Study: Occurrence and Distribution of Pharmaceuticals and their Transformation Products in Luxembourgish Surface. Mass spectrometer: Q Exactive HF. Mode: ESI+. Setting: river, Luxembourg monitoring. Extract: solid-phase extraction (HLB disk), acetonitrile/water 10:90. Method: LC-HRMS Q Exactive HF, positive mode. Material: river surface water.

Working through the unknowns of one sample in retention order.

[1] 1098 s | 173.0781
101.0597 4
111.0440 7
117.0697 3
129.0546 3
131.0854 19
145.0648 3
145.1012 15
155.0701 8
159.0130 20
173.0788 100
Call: Unknown.

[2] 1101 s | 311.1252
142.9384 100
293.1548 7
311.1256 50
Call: Ion formula probably C17H20NaO4+. Another ion of the same compound would help confirm this.

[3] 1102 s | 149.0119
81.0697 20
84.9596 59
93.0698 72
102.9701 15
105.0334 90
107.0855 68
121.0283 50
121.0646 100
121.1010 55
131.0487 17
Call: Precursor loses C2H6O to 102.9701.

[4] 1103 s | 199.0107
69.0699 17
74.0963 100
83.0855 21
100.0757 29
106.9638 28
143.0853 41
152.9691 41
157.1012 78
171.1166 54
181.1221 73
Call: Probably not a sample metabolite as such: nickel adduct ion, NiC4H13O5+. This scan alone may not settle the call. (p = 0.72)

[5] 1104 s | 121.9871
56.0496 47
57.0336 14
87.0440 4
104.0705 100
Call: Reads as inorganic or metal-containing ion. This scan alone may not settle the call. (p = 0.54)

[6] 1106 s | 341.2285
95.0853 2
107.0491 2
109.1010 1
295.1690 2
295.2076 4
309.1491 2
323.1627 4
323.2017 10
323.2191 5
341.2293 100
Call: Precursor loses H2O to 323.2191. By mass alone: 109.1010 C8H13+, 95.0853 C7H11+.

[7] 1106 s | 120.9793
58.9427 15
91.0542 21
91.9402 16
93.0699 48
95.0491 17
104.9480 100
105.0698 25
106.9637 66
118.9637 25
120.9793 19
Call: Probably not a sample metabolite as such: nickel adduct ion, NiC2H7O2+. (p = 0.88)

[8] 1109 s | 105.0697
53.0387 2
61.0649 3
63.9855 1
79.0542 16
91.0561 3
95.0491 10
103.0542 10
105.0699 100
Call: The ion is C8H9+.

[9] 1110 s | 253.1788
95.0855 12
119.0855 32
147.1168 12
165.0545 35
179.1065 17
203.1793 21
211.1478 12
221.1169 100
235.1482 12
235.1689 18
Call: Ion formula probably C15H25O3+. This scan alone may not settle the call.

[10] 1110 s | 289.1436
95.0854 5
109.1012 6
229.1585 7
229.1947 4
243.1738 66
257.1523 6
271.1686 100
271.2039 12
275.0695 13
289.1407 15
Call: By mass alone: 109.1012 C8H13+, 95.0854 C7H11+.

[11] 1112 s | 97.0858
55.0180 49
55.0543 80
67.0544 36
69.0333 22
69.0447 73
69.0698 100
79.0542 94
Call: No confident match or formula.

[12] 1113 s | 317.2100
95.0855 8 C7H11+
109.1009 9 C8H13+
122.0810 66
253.1942 9 C19H25+ loss of CH2O2 + H2O
261.1094 12
271.1684 9 C18H23O2+ loss of C2H6O
271.2049 43 C19H27O+ loss of CH2O2
299.1625 11
299.1998 26 C20H27O2+ loss of H2O
317.2096 100 C20H29O3+ precursor
Call: Ion formula probably C20H29O3+. (p = 0.88).
Structure candidates for C20H28O3 [M+H]+, most likely first: 0.22 CC(C)(O)c1ccc2c(c1)CCC1C(C)(C(=O)O)CCCC21C | 0.12 12-hydroxy-kaura-9(11),16-dien-18-oic acid, C=C1CC23CCC4C(C)(C(=O)O)CCCC4(C)C2=CC(O)C1C3 | 0.03 CC1(C(=O)O)CCCC2(C)C3=CCC4CC3(C=C4CO)CCC12 | 0.63 not listed

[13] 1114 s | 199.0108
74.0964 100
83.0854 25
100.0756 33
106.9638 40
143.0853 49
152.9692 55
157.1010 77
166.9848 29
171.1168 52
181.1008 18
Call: Probably not a sample metabolite as such: nickel adduct ion, NiC4H13O5+. This scan alone may not settle the call. (p = 0.72)

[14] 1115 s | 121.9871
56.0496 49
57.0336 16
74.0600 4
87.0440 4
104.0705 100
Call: Reads as inorganic or metal-containing ion. This scan alone may not settle the call. (p = 0.74)

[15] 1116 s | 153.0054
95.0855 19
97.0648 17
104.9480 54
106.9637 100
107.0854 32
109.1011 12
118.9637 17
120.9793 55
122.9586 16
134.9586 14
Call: Reads as inorganic or metal-containing ion. This scan alone may not settle the call. (p = 0.78)

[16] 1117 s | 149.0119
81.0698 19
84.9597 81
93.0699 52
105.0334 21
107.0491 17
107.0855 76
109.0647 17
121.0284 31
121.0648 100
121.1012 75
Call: Unassigned.

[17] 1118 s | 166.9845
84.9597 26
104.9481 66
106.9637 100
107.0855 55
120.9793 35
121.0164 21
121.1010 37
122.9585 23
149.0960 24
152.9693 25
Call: Probably not a sample metabolite as such: nickel adduct ion, NiC3H9O4+. (p = 0.69)

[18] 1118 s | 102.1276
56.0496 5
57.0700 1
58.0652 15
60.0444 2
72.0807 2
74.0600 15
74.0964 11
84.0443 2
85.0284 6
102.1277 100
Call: Tentatively Triethylamine, CCN(CC)CC (C6H15N, [M+H]+).

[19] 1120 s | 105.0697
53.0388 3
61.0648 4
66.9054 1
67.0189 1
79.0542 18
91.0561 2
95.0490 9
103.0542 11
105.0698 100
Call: The ion is C8H9+.

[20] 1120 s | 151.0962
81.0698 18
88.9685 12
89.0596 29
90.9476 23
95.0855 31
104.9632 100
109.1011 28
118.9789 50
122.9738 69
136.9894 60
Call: C6H15O4+; most likely C6H14O4 as [M+H]+. No structure assigned. Some main peaks are unassigned, so the spectrum may be mixed.

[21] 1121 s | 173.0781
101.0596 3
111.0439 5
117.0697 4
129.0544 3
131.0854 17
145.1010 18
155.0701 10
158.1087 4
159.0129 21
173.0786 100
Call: Ion formula probably C6H14NaO4+. Another ion of the same compound would help confirm this.

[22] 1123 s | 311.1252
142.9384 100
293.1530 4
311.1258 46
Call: Ion formula probably C19H19O4+. This spectrum alone may not be enough to confirm it. Some main peaks are unassigned, so the spectrum may be mixed.

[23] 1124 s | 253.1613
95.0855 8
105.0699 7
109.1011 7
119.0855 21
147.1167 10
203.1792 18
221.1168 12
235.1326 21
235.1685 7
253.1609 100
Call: By mass alone: 147.1167 C11H15+, 119.0855 C9H11+, 109.1011 C8H13+, 105.0699 C8H9+, 95.0855 C7H11+.

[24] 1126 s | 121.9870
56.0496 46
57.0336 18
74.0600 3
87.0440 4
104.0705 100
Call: Reads as inorganic or metal-containing ion. This scan alone may not settle the call. (p = 0.59)

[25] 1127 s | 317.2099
95.0854 14 C7H11+
109.1011 10 C8H13+
121.1011 8 C9H13+ loss of C11H16O3
122.0810 59
147.1166 8 C11H15+ loss of C9H14O3
253.1945 12 C19H25+ loss of CH2O2 + H2O
271.2049 31 C19H27O+ loss of CH2O2
299.1623 12
299.1996 28 C20H27O2+ loss of H2O
317.2090 100 C20H29O3+ precursor
Call: Ion formula probably C20H29O3+. (p = 0.88).
Structure candidates for C20H28O3 [M+H]+, most likely first: 0.21 CC(C)(O)c1ccc2c(c1)CCC1C(C)(C(=O)O)CCCC21C | 0.12 12-hydroxy-kaura-9(11),16-dien-18-oic acid, C=C1CC23CCC4C(C)(C(=O)O)CCCC4(C)C2=CC(O)C1C3 | 0.03 CC1(C(=O)O)CCCC2(C)C3=CCC4CC3(C=C4CO)CCC12 | 0.64 not listed

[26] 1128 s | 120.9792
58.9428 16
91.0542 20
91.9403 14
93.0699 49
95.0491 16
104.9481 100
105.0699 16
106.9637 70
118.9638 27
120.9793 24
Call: Reads as inorganic or metal-containing ion. (p = 0.80)

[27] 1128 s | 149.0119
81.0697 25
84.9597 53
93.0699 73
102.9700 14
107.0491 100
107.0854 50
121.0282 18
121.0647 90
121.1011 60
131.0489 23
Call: Precursor loses C2H6O to 102.9700.

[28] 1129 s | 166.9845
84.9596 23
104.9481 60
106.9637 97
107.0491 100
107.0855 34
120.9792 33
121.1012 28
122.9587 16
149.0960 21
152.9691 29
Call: Probably not a sample metabolite as such: nickel adduct ion, NiC3H9O4+. (p = 0.57)

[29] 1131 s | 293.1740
57.0700 6 C4H9+
95.0855 7 C7H11+ loss of C10H14O4
181.0494 11 C9H9O4+ loss of C8H16
209.1171 11 C12H17O3+ loss of C5H8O
233.1531 9 C15H21O2+ loss of C2H4O2
237.1118 29 C13H17O4+ loss of C4H8
261.1835 6
275.1427 11
275.1999 10
293.1737 100 C17H25O4+ precursor
Call: C17H25O4+; most likely C17H24O4 as [M+H]+. No structure assigned. (p = 0.84)

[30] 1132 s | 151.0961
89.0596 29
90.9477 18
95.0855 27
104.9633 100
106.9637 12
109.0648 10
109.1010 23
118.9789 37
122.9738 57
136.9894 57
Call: C6H15O4+; most likely C6H14O4 as [M+H]+. No structure assigned. Some main peaks are unassigned, so the spectrum may be mixed.

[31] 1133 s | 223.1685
81.0698 19 C6H9+ loss of C8H14O2
95.0854 19 C7H11+ loss of C7H12O2
163.1480 84 C12H19+ loss of C2H4O2
167.0854 30
177.1636 29 C13H21+ loss of CH2O2
187.1480 30 C14H19+ loss of 2 H2O
195.0801 24
195.1171 15
205.1585 39 C14H21O+ loss of H2O
223.1687 100 C14H23O2+ precursor
Call: C14H23O2+; most likely C14H22O2 as [M+H]+. No structure assigned. (p = 0.84)

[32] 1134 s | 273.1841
95.0855 5 C7H11+ loss of C11H14O2
109.1011 5 C8H13+ loss of C10H12O2
147.1165 5 C11H15+ loss of C7H10O2
185.1322 5 C14H17+ loss of C4H8O2
213.1637 10 C16H21+ loss of C2H4O2
227.1793 11 C17H23+ loss of CH2O2
255.1374 10
255.1738 18 C18H23O+ loss of H2O
255.2099 8
273.1835 100 C18H25O2+ precursor
Call: Ion formula probably C18H25O2+. (p = 0.78)

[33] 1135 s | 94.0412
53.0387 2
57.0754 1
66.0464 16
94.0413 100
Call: Ion formula probably C2H9NOP+. (p = 0.51)

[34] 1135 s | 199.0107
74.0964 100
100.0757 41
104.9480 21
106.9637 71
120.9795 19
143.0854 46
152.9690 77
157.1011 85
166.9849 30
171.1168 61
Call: Probably not a sample metabolite as such: nickel adduct ion, NiC4H13O5+. (p = 0.73)
